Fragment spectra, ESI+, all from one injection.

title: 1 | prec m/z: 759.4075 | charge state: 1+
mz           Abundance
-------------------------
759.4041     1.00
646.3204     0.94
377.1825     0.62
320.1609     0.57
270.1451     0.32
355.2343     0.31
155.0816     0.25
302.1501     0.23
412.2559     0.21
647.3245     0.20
Small ions: 155.0816 C7H11N2O2+. It comes off at 192 s.

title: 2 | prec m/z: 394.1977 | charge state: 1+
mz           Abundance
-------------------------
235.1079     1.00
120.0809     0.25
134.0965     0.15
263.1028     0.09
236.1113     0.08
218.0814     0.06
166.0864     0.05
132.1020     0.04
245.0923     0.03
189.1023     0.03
C19H28N3O6+; most likely C19H27N3O6 as [M+H]+. No structure assigned. (p = 0.99). It comes off at 188 s.
Possible structures for C19H27N3O6 [M+H]+ (probability): Asp-Phe-Leu, CC(C)CC(NC(=O)C(Cc1ccccc1)NC(=O)C(N)CC(=O)O)C(=O)O (0.11) | Asp-Phe-Ile, CCC(C)C(NC(=O)C(Cc1ccccc1)NC(=O)C(N)CC(=O)O)C(=O)O (0.08) | not listed (0.81)
Peaks: 263.1028 = C13H15N2O4+ | 235.1079 = C12H15N2O3+ | 218.0814 = C12H12NO3+ | 166.0864 = C9H12NO2+ | 134.0965 = C9H12N+ | 120.0809 = C8H10N+

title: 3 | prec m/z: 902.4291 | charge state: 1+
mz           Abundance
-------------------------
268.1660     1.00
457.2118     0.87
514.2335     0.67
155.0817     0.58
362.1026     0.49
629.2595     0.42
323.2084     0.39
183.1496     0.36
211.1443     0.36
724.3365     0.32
Small ions: 155.0817 C7H11N2O2+. It comes off at 191 s.

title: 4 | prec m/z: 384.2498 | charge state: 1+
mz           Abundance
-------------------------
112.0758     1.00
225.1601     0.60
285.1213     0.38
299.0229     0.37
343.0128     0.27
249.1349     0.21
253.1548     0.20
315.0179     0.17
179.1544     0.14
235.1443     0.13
C19H34N3O5+; most likely C19H33N3O5 as [M+H]+. No structure assigned. This scan alone may not settle the call. (p = 0.89). It comes off at 196 s.
Peaks: 253.1548 = C13H21N2O3+ | 235.1443 = C13H19N2O2+ | 225.1601 = C12H21N2O2+ | 179.1544 = C11H19N2+ | 112.0758 = C6H10NO+

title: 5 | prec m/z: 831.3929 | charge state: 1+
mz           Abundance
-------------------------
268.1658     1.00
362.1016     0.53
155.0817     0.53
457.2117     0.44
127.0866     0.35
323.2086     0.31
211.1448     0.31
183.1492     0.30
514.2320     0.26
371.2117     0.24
Tentative composition C35H59N8O13S+. (p = 0.53). It comes off at 190 s.
Peaks: 323.2086 = C16H27N4O3+ | 268.1658 = C13H22N3O3+ | 183.1492 = C10H19N2O+ | 155.0817 = C7H11N2O2+ | 127.0866 = C6H11N2O+

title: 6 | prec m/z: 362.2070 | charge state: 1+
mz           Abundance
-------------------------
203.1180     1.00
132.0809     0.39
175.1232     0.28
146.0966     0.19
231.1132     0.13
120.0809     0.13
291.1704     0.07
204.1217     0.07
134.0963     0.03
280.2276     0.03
C19H28N3O4+; most likely C19H27N3O4 as [M+H]+. No structure assigned. (p = 0.88). It comes off at 191 s.
Peaks: 291.1704 = C16H23N2O3+ loss of C3H5NO | 231.1132 = C13H15N2O2+ | 203.1180 = C12H15N2O+ | 175.1232 = C11H15N2+ | 146.0966 = C10H12N+ | 132.0809 = C9H10N+ | 120.0809 = C8H10N+

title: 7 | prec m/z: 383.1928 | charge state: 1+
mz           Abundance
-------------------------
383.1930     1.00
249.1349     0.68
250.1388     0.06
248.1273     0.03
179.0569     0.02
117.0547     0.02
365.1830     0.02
Ranked ion formulas (unconfirmed): C17H27N4O6+, score 0.59. Top candidate: [M+H]+ of C17H26N4O6. It comes off at 192 s.

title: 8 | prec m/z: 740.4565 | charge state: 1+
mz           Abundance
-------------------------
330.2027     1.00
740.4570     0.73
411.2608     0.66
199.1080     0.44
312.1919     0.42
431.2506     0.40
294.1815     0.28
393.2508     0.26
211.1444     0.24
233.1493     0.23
[M+H]+ of C35H61N7O10; a weak lead is CCC(C)C(NC(=O)C1CCCN1C(=O)C(N)C(C)C)C(=O)NC(C(=O)N1CCCC1C(=O)NC(C(=O)NC(CC(C)C)C(=O)O)C(C)O)C(C)O or something close to it. (p = 0.52). It comes off at 190 s.
Possible structures for C35H61N7O10 [M+H]+ (probability): CCC(C)C(NC(=O)C1CCCN1C(=O)C(N)C(C)C)C(=O)NC(C(=O)N1CCCC1C(=O)NC(C(=O)NC(CC(C)C)C(=O)O)C(C)O)C(C)O (0.14) | not listed (0.86)
Peaks: 740.4570 = C35H62N7O10+ precursor | 431.2506 = C19H35N4O7+ | 393.2508 = C20H33N4O4+ | 330.2027 = C15H28N3O5+ | 312.1919 = C15H26N3O4+ | 294.1815 = C15H24N3O3+ | 233.1493 = C10H21N2O4+ | 211.1444 = C11H19N2O2+ | 199.1080 = C9H15N2O3+

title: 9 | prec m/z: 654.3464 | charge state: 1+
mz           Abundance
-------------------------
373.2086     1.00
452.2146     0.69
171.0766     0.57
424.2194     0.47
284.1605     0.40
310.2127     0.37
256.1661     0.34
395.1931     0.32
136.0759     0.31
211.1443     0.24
Ranked ion formulas (unconfirmed): C29H48N7O10+, score 0.10. Small ions: 171.0766 C7H11N2O3+, 136.0759 C8H10NO+. Commonly read as 136.0759 (tyrosine immonium), though other structures fit. It comes off at 192 s.

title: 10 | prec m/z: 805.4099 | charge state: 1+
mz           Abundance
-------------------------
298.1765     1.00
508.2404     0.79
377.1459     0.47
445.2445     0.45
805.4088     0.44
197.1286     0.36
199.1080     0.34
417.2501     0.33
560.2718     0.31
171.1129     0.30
Tentative composition C37H57N8O12+. (p = 0.64). It comes off at 195 s.
Peaks: 805.4088 = C37H57N8O12+ precursor | 298.1765 = C14H24N3O4+ | 199.1080 = C9H15N2O3+ | 197.1286 = C10H17N2O2+ | 171.1129 = C8H15N2O2+

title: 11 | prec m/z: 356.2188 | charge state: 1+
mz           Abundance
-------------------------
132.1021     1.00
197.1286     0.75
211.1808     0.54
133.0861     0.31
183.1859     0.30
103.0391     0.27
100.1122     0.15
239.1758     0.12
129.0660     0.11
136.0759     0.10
C17H30N3O5+; most likely C17H29N3O5 as [M+H]+. No structure assigned. This scan alone may not settle the call. (p = 0.79). It comes off at 193 s.
Peaks: 239.1758 = C13H23N2O2+ | 211.1808 = C12H23N2O+ | 197.1286 = C10H17N2O2+ | 183.1859 = C11H23N2+ | 136.0759 = C8H10NO+ | 132.1021 = C6H14NO2+ | 129.0660 = C5H9N2O2+ | 103.0391 = C4H7O3+ | 100.1122 = C6H14N+

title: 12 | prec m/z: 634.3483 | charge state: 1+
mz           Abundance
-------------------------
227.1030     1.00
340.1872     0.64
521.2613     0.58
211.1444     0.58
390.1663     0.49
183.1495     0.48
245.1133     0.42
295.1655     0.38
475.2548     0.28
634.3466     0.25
[M+H]+ of C31H47N5O9; a weak lead is CCC(C)C(NC(=O)C(Cc1ccc(O)cc1)NC(=O)C(CC(C)C)NC(=O)C1CCCN1C(=O)C(N)CCC(=O)O)C(=O)O or something close to it. Likely class: Polypeptides. (p = 0.51). It comes off at 195 s.
Peaks: 634.3466 = C31H48N5O9+ precursor | 521.2613 = C25H37N4O8+ | 475.2548 = C24H35N4O6+ | 390.1663 = C19H24N3O6+ | 340.1872 = C16H26N3O5+ | 295.1655 = C15H23N2O4+ | 245.1133 = C10H17N2O5+ | 227.1030 = C10H15N2O4+ | 211.1444 = C11H19N2O2+ | 183.1495 = C10H19N2O+

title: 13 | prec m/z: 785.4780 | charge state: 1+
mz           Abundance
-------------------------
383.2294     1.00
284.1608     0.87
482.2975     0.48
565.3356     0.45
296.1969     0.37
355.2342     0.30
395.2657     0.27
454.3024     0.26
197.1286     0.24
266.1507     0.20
Not annotated. It comes off at 188 s.

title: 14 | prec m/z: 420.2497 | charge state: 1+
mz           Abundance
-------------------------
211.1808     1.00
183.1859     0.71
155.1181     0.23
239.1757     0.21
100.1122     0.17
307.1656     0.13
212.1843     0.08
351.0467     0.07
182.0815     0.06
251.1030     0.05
Tentative composition C22H34N3O5+. (p = 0.64). It comes off at 195 s.
Peaks: 307.1656 = C16H23N2O4+ | 251.1030 = C12H15N2O4+ | 239.1757 = C13H23N2O2+ | 211.1808 = C12H23N2O+ | 183.1859 = C11H23N2+ | 182.0815 = C9H12NO3+ | 155.1181 = C8H15N2O+ | 100.1122 = C6H14N+

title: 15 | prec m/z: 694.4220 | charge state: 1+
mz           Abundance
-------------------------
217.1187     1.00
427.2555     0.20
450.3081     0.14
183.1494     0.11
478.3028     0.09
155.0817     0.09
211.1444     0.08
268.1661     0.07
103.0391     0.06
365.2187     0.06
Small ions: 155.0817 C7H11N2O2+, 103.0391 C4H7O3+. It comes off at 189 s.

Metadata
Organism: Pseudomonas sp. GM16
Acquired on: Q Exactive
Preparation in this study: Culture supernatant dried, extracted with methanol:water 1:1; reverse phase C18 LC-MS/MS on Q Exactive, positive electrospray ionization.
Run details: strain: Pseudomonas sp. GM16; method: C18 reverse phase, positive mode, Q Exactive; medium: R2A; material: culture supernatant; extract: methanol-water (1:1)
Study: Populus trees 153 microbial isolates
Repository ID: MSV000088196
